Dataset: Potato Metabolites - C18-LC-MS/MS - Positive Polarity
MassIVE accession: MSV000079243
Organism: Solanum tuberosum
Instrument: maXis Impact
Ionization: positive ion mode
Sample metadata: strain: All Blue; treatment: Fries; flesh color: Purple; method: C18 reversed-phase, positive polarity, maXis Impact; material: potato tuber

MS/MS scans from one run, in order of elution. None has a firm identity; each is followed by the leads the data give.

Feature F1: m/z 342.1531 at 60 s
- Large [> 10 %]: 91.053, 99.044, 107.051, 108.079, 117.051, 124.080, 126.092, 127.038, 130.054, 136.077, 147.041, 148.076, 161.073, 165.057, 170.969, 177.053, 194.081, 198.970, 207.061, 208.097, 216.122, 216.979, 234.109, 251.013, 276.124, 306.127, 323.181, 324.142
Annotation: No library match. No confident formula. Neutral losses: H2O to 324.142. By mass alone: 136.077 C8H10NO+.

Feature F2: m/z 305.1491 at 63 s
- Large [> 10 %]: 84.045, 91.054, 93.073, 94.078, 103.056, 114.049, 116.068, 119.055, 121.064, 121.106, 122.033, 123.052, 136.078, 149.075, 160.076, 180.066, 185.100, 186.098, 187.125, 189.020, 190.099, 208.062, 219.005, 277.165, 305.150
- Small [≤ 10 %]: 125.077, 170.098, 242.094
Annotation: Best ion formula, uncertain: C16H21N2O4+. A better scan would help confirm this.

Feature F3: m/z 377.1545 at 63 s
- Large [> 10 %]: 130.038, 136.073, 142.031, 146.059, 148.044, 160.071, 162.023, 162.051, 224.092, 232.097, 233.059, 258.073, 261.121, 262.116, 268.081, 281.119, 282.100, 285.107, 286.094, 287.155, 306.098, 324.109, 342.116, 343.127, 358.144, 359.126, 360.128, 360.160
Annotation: Likely formula C15H24N2O9 ([M+H]+, ion C15H25N2O9+). A better scan would help confirm this.
Peak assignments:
  360.128: C15H22NO9+ (loss of NH3)
  342.116: C15H20NO8+ (loss of H2O + NH3)
  324.109: C15H18NO7+ (loss of 2 H2O + NH3)
  306.098: C15H16NO6+ (loss of H9NO3)
  286.094: C12H16NO7+ (loss of C3H9NO2)
  285.107: C12H17N2O6+ (loss of C3H8O3)
  268.081: C12H14NO6+ (loss of C3H11NO3)
  261.121: C14H17N2O3+ (loss of CH8O6)
  232.097: C13H14NO3+ (loss of C2H11NO6)
  224.092: C11H14NO4+ (loss of C4H11NO5)
  146.059: C9H8NO+

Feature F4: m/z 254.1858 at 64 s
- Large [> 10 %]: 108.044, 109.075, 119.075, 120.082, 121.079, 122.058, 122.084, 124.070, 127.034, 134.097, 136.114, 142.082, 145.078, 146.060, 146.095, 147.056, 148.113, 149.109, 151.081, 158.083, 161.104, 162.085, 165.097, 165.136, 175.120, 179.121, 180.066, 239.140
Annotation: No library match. No confident formula. By mass alone: 148.113 C10H14N+, 134.097 C9H12N+.

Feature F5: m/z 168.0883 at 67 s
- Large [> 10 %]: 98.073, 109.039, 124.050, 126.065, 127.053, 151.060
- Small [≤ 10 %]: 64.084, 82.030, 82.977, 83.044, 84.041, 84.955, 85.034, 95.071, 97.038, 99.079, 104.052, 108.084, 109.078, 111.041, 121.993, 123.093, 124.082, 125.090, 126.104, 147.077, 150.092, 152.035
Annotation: Likely formula C6H9N5O ([M+H]+, ion C6H10N5O+).
Chance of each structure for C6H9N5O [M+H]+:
  2-amino-5,6,7,8-tetrahydro-3H-pteridin-4-one, Nc1nc2c(c(=O)[nH]1)NCCN2: 31%
  2-Amino-2,3,6,7-tetrahydro-1H-pteridin-4-one, NC1NC(=O)C2=NCCN=C2N1: 12%
  2-amino-7-methyl-8,9-dihydro-1H-purin-6-one, CN1CNc2nc(N)[nH]c(=O)c21: 8%
  other: 49%
Peak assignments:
  151.060: C6H7N4O+ (loss of NH3)
  126.065: C5H8N3O+ (loss of CH2N2)
  124.050: C5H6N3O+ (loss of CH4N2)
  109.039: C5H5N2O+ (loss of CH5N3)

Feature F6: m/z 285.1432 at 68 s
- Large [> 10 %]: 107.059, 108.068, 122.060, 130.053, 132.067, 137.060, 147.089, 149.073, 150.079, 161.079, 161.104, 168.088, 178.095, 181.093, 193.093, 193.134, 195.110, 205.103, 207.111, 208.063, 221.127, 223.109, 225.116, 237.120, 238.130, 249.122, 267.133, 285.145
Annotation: Likely formula C13H20N2O5 ([M+H]+, ion C13H21N2O5+). A better scan would help confirm this.
Peak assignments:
  285.145: C13H21N2O5+ precursor
  267.133: C13H19N2O4+ (loss of H2O)
  249.122: C13H17N2O3+ (loss of 2 H2O)
  223.109: C11H15N2O3+ (loss of C2H6O2)
  221.127: C12H17N2O2+ (loss of CH2O2 + H2O)
  207.111: C11H15N2O2+ (loss of C2H6O3)
  193.134: C11H17N2O+ (loss of C2H4O4)
  137.060: C8H9O2+ (loss of C5H12N2O3)
  122.060: C7H8NO+ (loss of C6H13NO4)
  107.059: C6H7N2+ (loss of C7H14O5)

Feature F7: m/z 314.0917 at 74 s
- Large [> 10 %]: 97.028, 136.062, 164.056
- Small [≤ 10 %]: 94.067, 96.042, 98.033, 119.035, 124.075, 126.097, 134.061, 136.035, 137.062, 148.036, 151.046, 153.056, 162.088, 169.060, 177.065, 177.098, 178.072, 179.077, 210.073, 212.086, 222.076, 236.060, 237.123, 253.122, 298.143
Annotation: [M+H]+ of C11H15N5O4S; best candidate, uncertain: 5'-Deoxy-5'-(methylsulfinyl)adenosine, C[S+]([O-])CC1OC(n2cnc3c(N)ncnc32)C(O)C1O.
Chance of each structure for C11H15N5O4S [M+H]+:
  5'-Deoxy-5'-(methylsulfinyl)adenosine, C[S+]([O-])CC1OC(n2cnc3c(N)ncnc32)C(O)C1O: 52%
  other: 48%
Peak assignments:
  236.060: C9H10N5OS+ (loss of C2H6O3)
  179.077: C4H11N4O4+ (loss of C7H5NS)
  178.072: C7H8N5O+ (loss of C4H8O3S)
  169.060: C7H9N2O3+ (loss of C4H7N3OS)
  164.056: C6H6N5O+ (loss of C5H10O3S)
  136.062: C5H6N5+ (loss of C6H10O4S)
  119.035: C5H3N4+ (loss of C6H13NO4S)
  97.028: C5H5O2+

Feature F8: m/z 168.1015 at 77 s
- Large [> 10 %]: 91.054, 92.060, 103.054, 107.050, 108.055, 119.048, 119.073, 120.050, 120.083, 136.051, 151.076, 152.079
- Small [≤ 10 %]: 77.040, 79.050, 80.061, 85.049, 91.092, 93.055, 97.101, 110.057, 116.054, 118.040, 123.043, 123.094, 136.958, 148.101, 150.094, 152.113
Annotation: Likely formula C9H13NO2 ([M+H]+, ion C9H14NO2+).
Peak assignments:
  151.076: C9H11O2+ (loss of NH3)
  123.043: C7H7O2+ (loss of C2H7N)
  107.050: C7H7O+ (loss of C2H7NO)
  103.054: C8H7+ (loss of CH7NO2)
  97.101: C7H13+ (loss of C2HNO2)
  91.054: C7H7+ (loss of C2H7NO2)
  77.040: C6H5+ (loss of C3H9NO2)

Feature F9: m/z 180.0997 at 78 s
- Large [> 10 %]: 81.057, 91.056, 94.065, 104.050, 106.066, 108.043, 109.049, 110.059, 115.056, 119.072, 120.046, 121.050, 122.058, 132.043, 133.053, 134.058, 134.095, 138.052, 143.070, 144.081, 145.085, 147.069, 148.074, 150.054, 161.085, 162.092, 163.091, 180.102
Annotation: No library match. No confident formula. Neutral losses: C3H6 to 138.052, CH2O2 to 134.095. By mass alone: 106.066 C7H8N+, 104.050 C7H6N+, 94.065 C6H8N+.

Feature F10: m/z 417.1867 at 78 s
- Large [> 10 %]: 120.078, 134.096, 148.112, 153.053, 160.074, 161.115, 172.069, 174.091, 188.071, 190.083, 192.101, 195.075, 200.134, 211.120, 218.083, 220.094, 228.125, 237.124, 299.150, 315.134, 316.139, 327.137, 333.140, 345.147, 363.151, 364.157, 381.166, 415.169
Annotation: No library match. No confident formula. Neutral losses: 2 H2O to 381.166, C6H12O6 to 237.124. By mass alone: 148.112 C10H14N+, 134.096 C9H12N+.

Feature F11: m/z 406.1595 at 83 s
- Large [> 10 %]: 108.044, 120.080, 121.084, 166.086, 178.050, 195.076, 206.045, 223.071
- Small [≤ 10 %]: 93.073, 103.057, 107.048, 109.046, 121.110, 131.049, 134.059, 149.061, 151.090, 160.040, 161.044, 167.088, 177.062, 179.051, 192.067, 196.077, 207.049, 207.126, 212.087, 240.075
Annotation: Likely formula C19H23N3O7 ([M+H]+, ion C19H24N3O7+).
Peak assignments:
  223.071: C10H11N2O4+ (loss of C9H13NO3)
  206.045: C10H8NO4+
  195.076: C9H11N2O3+
  178.050: C9H8NO3+
  166.086: C9H12NO2+
  160.040: C9H6NO2+
  134.059: C8H8NO+
  120.080: C8H10N+
  108.044: C6H6NO+

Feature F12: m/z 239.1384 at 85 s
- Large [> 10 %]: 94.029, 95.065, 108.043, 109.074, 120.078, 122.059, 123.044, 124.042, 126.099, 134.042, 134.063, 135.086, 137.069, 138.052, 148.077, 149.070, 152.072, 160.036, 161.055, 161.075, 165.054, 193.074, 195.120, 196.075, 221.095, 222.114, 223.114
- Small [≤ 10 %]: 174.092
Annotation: Best ion formula, uncertain: C12H19N2O3+.
Chance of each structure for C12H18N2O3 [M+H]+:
  NCCCCNC(=O)COc1ccc(O)cc1 (in silico): 11%
  other: 89%
Peak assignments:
  222.114: C12H16NO3+ (loss of NH3)
  174.092: C11H12NO+ (loss of CH7NO2)
  165.054: C9H9O3+ (loss of C3H10N2)
  152.072: C8H10NO2+ (loss of C4H9NO)
  149.070: C8H9N2O+ (loss of C4H10O2)
  148.077: C9H10NO+ (loss of C3H9NO2)
  123.044: C7H7O2+ (loss of C5H12N2O)
  122.059: C7H8NO+ (loss of C5H11NO2)
  94.029: C5H4NO+ (loss of C7H15NO2)

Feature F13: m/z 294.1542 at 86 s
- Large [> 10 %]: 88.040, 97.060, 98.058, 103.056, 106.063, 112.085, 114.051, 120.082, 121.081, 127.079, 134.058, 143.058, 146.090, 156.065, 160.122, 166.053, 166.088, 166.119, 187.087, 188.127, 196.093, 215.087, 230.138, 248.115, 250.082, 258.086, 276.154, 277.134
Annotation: Best ion formula, uncertain: C12H24NO7+. This spectrum alone may not be enough to confirm it.

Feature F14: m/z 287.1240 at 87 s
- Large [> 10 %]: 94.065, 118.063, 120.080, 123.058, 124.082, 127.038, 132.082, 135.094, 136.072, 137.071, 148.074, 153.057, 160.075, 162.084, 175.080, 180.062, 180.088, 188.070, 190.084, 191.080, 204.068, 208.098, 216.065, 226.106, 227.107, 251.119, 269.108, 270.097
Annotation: Best ion formula, uncertain: C12H19N2O6+.
Peak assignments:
  270.097: C12H16NO6+ (loss of NH3)
  226.106: C11H16NO4+ (loss of CH3NO2)
  216.065: C12H10NO3+ (loss of H9NO3)
  208.098: C11H14NO3+ (loss of CH5NO3)
  188.070: C11H10NO2+ (loss of CH9NO4)
  160.075: C10H10NO+ (loss of C2H9NO5)
  148.074: C9H10NO+ (loss of C3H9NO5)
  137.071: C7H9N2O+ (loss of C5H10O5)
  132.082: C9H10N+ (loss of C3H9NO6)
  127.038: C6H7O3+ (loss of C6H12N2O3)
  120.080: C8H10N+ (loss of C4H9NO6)
  94.065: C6H8N+ (loss of C6H11NO6)

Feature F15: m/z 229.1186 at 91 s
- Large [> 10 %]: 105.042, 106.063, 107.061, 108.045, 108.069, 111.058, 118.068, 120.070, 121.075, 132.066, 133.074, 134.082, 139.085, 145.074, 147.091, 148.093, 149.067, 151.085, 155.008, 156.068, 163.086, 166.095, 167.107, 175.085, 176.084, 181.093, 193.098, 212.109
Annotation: Likely formula C10H16N2O4 ([M+H]+, ion C10H17N2O4+). Class: Diazines. A better scan would help confirm this.
Peak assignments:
  193.098: C10H13N2O2+ (loss of 2 H2O)
  175.085: C10H11N2O+ (loss of 3 H2O)
  163.086: C9H11N2O+ (loss of CH6O3)
  147.091: C9H11N2+ (loss of CH6O4)
  134.082: C5H12NO3+ (loss of C5H5NO)
  132.066: C5H10NO3+ (loss of C5H7NO)
  121.075: C7H9N2+ (loss of C3H8O4)
  108.045: C6H6NO+ (loss of C4H11NO3)
  107.061: C6H7N2+ (loss of C4H10O4)
